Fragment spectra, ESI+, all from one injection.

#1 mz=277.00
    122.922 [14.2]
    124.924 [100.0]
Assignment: Reads as inorganic or metal-containing ion. (p = 0.80). Retention time: 1.0 min.

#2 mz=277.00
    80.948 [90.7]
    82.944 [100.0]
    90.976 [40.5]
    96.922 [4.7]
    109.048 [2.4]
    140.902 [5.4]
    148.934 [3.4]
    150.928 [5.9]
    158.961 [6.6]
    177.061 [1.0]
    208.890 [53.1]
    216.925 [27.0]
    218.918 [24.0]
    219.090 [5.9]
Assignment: Reads as inorganic or metal-containing ion. (p = 0.80). Retention time: 1.0 min.

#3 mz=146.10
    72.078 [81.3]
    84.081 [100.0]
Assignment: Reads as inorganic or metal-containing ion. A better scan would help confirm this. (p = 0.78). Retention time: 1.1 min.

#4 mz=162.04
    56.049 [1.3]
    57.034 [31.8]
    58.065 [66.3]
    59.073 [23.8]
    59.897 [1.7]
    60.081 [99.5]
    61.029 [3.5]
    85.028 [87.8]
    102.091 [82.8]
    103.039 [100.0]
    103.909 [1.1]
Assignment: By mass alone: 103.039 C4H7O3+, 85.028 C4H5O2+, 58.065 C3H8N+, 57.034 C3H5O+. Retention time: 1.1 min.

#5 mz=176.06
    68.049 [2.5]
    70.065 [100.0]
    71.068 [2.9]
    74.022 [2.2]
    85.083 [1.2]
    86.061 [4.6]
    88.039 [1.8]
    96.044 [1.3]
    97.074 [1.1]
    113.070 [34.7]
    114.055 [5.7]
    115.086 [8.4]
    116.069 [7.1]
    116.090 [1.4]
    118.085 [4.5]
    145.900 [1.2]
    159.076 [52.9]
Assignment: Reads as inorganic or metal-containing ion. A better scan would help confirm this. (p = 0.78). Retention time: 1.1 min.

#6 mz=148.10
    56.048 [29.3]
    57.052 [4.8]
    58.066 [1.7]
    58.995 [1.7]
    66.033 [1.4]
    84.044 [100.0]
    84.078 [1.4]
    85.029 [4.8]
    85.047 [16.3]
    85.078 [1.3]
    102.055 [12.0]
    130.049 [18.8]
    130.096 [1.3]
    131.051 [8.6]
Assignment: Reads as inorganic or metal-containing ion. A better scan would help confirm this. (p = 0.78). Retention time: 1.1 min.

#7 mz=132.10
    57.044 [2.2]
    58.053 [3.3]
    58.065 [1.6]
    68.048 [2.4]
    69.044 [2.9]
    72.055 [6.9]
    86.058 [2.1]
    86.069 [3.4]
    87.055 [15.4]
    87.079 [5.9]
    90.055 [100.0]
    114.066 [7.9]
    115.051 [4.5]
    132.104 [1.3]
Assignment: By mass alone: 90.055 C3H8NO2+, 87.055 C3H7N2O+. Retention time: 1.1 min.

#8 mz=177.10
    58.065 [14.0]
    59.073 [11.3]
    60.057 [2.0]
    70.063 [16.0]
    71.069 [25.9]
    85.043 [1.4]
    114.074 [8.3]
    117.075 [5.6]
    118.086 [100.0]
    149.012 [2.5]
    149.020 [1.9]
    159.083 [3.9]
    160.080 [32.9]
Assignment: Reads as inorganic or metal-containing ion. A better scan would help confirm this. (p = 0.78). Retention time: 1.1 min.

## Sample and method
Organism or sample type: Mus musculus
Instrument: ABI Sciex 5600 TripleTOF
Preparation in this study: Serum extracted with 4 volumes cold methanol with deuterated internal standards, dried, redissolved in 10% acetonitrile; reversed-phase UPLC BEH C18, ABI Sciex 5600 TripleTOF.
This injection: material: serum; treatment: none (chow diet); genotype: Ahr heterozygous (Ahr+/-)
Study: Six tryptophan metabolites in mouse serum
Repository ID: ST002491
